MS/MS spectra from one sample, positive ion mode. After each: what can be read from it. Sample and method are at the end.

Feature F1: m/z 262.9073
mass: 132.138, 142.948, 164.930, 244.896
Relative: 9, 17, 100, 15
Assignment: Likely inorganic or metal-containing ion.

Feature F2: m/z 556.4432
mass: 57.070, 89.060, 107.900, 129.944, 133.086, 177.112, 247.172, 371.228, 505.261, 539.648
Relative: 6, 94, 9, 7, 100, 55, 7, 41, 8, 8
ann: C4H9+, C4H9O2+, -, -, C6H13O3+, C8H17O4+, -, C16H35O9+, -, -
Assignment: [M+NH4]+ of C28H58O9; probably Octaethylene glycol monododecyl ether, CCCCCCCCCCCCOCCOCCOCCOCCOCCOCCOCCOCCO or a near isomer.
Ranked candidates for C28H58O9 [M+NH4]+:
- 0.74 Octaethylene glycol monododecyl ether, CCCCCCCCCCCCOCCOCCOCCOCCOCCOCCOCCOCCO
- 0.26 something else

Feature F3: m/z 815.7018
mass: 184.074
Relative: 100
ann: C5H15NO4P+
Assignment: C47H96N2O6P+; most likely C47H95N2O6P as [M+H]+. No structure assigned. This scan alone may not settle the call.

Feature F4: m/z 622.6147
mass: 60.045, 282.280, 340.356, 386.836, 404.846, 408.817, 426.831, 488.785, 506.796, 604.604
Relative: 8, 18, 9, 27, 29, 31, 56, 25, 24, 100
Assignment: A weak lead: Cer 40:1;O2, C40H79NO3, [M+H]+. Some main peaks are unassigned, so the spectrum may be mixed.

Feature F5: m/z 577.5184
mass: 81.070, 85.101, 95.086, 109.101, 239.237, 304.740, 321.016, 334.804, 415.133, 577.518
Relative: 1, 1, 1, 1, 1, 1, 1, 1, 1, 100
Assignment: Ion formula C37H69O4+; adduct and structure open. This scan alone may not settle the call.

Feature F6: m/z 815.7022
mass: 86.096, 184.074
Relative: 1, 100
ann: -, C5H15NO4P+
Assignment: Probably SM 42:1;O2, C47H95N2O6P, as [M+H]+.

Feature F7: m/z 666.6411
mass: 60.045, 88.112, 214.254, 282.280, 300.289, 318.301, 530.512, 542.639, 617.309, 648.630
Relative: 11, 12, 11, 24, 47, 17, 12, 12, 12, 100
ann: C2H6NO+, C5H14N+, C14H32N+, C18H36NO+, C18H38NO2+, C18H40NO3+, C32H68NO4+, -, -, C42H82NO3+ (loss of H2O)
Assignment: A weak lead: Cer 42:1;O3, C42H83NO4, [M+H]+.

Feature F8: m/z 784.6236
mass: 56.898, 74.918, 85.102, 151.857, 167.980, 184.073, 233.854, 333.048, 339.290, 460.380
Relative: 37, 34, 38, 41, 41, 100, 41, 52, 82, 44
ann: -, -, C6H13+, -, -, C5H15NO4P+, -, -, C21H39O3+, C29H50NO3+
Assignment: Tentative composition C45H87NO7P+.

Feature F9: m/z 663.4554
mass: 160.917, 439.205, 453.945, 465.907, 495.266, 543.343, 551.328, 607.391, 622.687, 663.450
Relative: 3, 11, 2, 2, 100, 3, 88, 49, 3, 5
ann: -, C26H32O4P+, -, -, C30H40O4P+, -, C34H48O4P+, C38H56O4P+ (loss of C4H8), -, C42H64O4P+ precursor
Assignment: Likely Tris(2,4-di-tert-butylphenyl)phosphate, CC(C)(C)c1ccc(OP(=O)(Oc2ccc(C(C)(C)C)cc2C(C)(C)C)Oc2ccc(C(C)(C)C)cc2C(C)(C)C)c(C(C)(C)C)c1 (C42H63O4P, [M+H]+).
Ranked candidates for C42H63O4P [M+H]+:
- 0.80 Tris(2,4-di-tert-butylphenyl)phosphate, CC(C)(C)c1ccc(OP(=O)(Oc2ccc(C(C)(C)C)cc2C(C)(C)C)Oc2ccc(C(C)(C)C)cc2C(C)(C)C)c(C(C)(C)C)c1
- 0.04 tris(3,5-ditert-butylphenyl) phosphate, CC(C)(C)c1cc(OP(=O)(Oc2cc(C(C)(C)C)cc(C(C)(C)C)c2)Oc2cc(C(C)(C)C)cc(C(C)(C)C)c2)cc(C(C)(C)C)c1
- 0.16 something else

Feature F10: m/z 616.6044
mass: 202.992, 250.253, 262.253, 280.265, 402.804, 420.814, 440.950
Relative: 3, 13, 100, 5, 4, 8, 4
ann: -, C17H32N+, C18H32N+, C18H34NO+, -, -, -
Assignment: A weak lead: Cer 41:2;O2, C41H79NO3, [M+H-H2O]+.

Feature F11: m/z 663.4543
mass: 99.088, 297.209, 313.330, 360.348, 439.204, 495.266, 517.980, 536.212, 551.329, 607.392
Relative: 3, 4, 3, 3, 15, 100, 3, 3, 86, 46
ann: -, -, -, -, C26H32O4P+, C30H40O4P+, -, -, C34H48O4P+, C38H56O4P+ (loss of C4H8)
Assignment: Likely Tris(2,4-di-tert-butylphenyl)phosphate, CC(C)(C)c1ccc(OP(=O)(Oc2ccc(C(C)(C)C)cc2C(C)(C)C)Oc2ccc(C(C)(C)C)cc2C(C)(C)C)c(C(C)(C)C)c1 (C42H63O4P, [M+H]+).
Ranked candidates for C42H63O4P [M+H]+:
- 0.80 Tris(2,4-di-tert-butylphenyl)phosphate, CC(C)(C)c1ccc(OP(=O)(Oc2ccc(C(C)(C)C)cc2C(C)(C)C)Oc2ccc(C(C)(C)C)cc2C(C)(C)C)c(C(C)(C)C)c1
- 0.04 tris(3,5-ditert-butylphenyl) phosphate, CC(C)(C)c1cc(OP(=O)(Oc2cc(C(C)(C)C)cc(C(C)(C)C)c2)Oc2cc(C(C)(C)C)cc(C(C)(C)C)c2)cc(C(C)(C)C)c1
- 0.16 something else

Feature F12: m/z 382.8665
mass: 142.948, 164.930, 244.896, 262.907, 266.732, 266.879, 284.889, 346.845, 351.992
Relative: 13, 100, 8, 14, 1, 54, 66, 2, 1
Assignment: Likely inorganic or metal-containing ion.

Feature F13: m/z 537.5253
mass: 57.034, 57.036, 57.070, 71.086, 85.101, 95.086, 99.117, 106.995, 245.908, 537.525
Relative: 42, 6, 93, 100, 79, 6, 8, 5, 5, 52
ann: C3H5O+, -, C4H9+, C5H11+, C6H13+, C7H11+, C7H15+, -, -, C35H69O3+ precursor
Assignment: Tentative composition C35H69O3+.

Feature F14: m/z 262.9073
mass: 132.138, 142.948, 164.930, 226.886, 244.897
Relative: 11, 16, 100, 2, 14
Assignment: Likely inorganic or metal-containing ion.

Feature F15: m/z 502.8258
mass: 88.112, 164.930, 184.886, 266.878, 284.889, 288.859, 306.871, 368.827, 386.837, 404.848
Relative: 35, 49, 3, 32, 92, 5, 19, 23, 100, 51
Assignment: Likely inorganic or metal-containing ion.

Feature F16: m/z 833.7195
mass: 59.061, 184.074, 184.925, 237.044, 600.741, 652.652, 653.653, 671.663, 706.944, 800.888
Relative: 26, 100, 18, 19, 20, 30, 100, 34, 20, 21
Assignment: Neutral losses: C6H12O6 to 653.653. Low-mass fragments fit 59.061 C2H7N2+. Formula: undetermined. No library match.

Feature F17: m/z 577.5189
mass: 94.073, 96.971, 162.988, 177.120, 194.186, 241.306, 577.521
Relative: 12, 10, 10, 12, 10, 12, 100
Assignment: Ion formula C35H70NaO4+; adduct and structure open. This ion alone may not settle the call.

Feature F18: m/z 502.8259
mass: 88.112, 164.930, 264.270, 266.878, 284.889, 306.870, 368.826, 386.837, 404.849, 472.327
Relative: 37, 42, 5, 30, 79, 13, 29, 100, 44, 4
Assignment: Likely inorganic or metal-containing ion.

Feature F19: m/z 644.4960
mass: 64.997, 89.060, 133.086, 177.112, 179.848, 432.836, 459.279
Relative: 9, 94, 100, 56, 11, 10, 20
ann: -, C4H9O2+, C6H13O3+, C8H17O4+, -, -, C20H43O11+
Assignment: C32H70NO11+; most likely C32H66O11 as [M+NH4]+. No structure assigned.
Ranked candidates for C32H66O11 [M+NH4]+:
- 0.37 CCCCCCCCCCCCOCCOCCOCCOCCOCCOCCOCCOCCOCCOCCO
- 0.06 CC(C)CC(C)CC(CC(C)C)OCCOCCOCCOCCOCCOCCOCCOCCOCCOCCO
- 0.04 CCCCCCCCCCC(C)OCCOCCOCCOCCOCCOCCOCCOCCOCCOCCO (in silico)
- 0.53 something else

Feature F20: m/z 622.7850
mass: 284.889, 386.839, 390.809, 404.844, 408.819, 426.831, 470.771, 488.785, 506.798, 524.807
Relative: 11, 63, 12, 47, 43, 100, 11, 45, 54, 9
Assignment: Likely inorganic or metal-containing ion.

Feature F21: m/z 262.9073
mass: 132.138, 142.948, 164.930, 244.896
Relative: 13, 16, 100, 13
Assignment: Likely inorganic or metal-containing ion.

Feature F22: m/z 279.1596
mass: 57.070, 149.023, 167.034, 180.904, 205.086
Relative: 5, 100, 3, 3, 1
ann: C4H9+, C8H5O3+, -, -, -
Assignment: C16H23O4+; most likely C16H22O4 as [M+H]+. No structure assigned.
Ranked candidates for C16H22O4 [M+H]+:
- 0.41 Dibutyl phthalate, CCCCOC(=O)c1ccccc1C(=O)OCCCC
- 0.11 Octyl hydrogen phthalate, CCCCCCCCOC(=O)c1ccccc1C(=O)O
- 0.07 Diisobutyl phthalate, CC(C)COC(=O)c1ccccc1C(=O)OCC(C)C
- 0.06 Butyl isobutyl phthalate, CCCCOC(=O)c1ccccc1C(=O)OCC(C)C
- 0.35 something else

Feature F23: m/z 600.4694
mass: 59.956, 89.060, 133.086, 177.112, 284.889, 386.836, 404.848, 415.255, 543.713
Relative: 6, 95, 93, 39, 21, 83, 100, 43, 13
ann: -, C4H9O2+, C6H13O3+, C8H17O4+, -, -, -, C18H39O10+, -
Assignment: [M+NH4]+ of C30H62O10; probably Polidocanol, CCCCCCCCCCCCOCCOCCOCCOCCOCCOCCOCCOCCOCCO or a near isomer.
Ranked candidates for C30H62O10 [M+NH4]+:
- 0.88 Polidocanol, CCCCCCCCCCCCOCCOCCOCCOCCOCCOCCOCCOCCOCCO
- 0.12 something else

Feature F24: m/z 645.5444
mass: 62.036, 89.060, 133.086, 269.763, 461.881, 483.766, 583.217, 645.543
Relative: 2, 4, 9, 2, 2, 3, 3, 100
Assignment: Low-mass fragments fit 133.086 C6H13O3+, 89.060 C4H9O2+. Possible markers: 133.086 (polyethylene glycol unit), 89.060 (polyethylene glycol unit). Formula: undetermined. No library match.

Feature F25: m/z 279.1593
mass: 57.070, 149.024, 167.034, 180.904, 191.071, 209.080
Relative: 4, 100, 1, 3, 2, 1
ann: C4H9+, C8H5O3+, -, -, -, -
Assignment: [M+H]+ of C16H22O4; a weak lead is Dibutyl phthalate, CCCCOC(=O)c1ccccc1C(=O)OCCCC or something close to it.
Ranked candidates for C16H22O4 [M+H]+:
- 0.67 Dibutyl phthalate, CCCCOC(=O)c1ccccc1C(=O)OCCCC
- 0.09 Diisobutyl phthalate, CC(C)COC(=O)c1ccccc1C(=O)OCC(C)C
- 0.24 something else

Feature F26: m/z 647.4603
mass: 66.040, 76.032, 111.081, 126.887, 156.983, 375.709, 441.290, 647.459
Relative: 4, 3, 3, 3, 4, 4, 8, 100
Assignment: Ion formula C42H64O3P+; adduct and structure open. This scan alone may not settle the call.

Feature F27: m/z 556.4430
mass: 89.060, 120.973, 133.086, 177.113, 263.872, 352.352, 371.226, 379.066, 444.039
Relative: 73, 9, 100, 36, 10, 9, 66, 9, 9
ann: C4H9O2+, -, C6H13O3+, C8H17O4+, -, -, C16H35O9+, -, -
Assignment: [M+NH4]+ of C28H58O9; probably Octaethylene glycol monododecyl ether, CCCCCCCCCCCCOCCOCCOCCOCCOCCOCCOCCOCCO or a near isomer.
Ranked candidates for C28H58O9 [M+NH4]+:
- 0.74 Octaethylene glycol monododecyl ether, CCCCCCCCCCCCOCCOCCOCCOCCOCCOCCOCCOCCO
- 0.26 something else

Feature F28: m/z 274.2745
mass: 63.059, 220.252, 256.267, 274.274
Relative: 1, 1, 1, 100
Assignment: Tentative composition C16H36NO2+.

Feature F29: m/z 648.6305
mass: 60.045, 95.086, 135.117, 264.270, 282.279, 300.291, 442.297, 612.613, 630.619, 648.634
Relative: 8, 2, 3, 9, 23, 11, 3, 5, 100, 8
ann: C2H6NO+, -, -, C18H34N+, C18H36NO+, C18H38NO2+, -, -, C42H80NO2+ (loss of H2O), C42H82NO3+ precursor
Assignment: A weak lead: Cer 42:2;O2, C42H81NO3, [M+H]+.

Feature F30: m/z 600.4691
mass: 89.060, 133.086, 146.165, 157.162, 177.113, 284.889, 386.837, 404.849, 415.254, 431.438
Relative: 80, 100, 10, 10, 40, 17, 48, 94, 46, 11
ann: C4H9O2+, C6H13O3+, -, -, C8H17O4+, -, -, -, C18H39O10+, -
Assignment: [M+NH4]+ of C30H62O10; probably Polidocanol, CCCCCCCCCCCCOCCOCCOCCOCCOCCOCCOCCOCCOCCO or a near isomer. Likely class: Organooxygen compounds.
Ranked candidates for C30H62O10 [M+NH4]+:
- 0.88 Polidocanol, CCCCCCCCCCCCOCCOCCOCCOCCOCCOCCOCCOCCOCCO
- 0.12 something else

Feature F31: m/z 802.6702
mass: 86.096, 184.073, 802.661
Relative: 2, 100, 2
ann: -, C5H15NO4P+, C46H93NO7P+ precursor
Assignment: Probably PC O-38:1, C46H92NO7P, as [M+H]+.

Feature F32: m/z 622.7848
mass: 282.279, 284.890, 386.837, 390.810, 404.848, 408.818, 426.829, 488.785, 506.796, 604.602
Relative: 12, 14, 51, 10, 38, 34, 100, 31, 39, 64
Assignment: Likely inorganic or metal-containing ion.

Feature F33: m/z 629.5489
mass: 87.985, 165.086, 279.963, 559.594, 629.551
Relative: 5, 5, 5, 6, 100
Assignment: Likely inorganic or metal-containing ion.

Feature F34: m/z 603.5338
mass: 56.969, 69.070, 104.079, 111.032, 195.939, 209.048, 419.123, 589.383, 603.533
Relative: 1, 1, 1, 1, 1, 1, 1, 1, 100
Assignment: Tentative composition C39H71O4+. This scan alone may not settle the call.

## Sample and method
Organism or sample type: Homo sapiens
MS platform: Thermo Q Exactive Orbitrap
Study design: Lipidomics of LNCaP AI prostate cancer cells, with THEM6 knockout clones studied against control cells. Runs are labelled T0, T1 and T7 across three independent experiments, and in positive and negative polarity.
Sample: method: positive polarity, reversed-phase C18; strain: LNCaP AI; material: LNCaP AI cells; extract: butanol-methanol (1:1); chromatography: Reversed phase; Acquity CSH C18 (100 x 2.1mm, 1.7um)
Study: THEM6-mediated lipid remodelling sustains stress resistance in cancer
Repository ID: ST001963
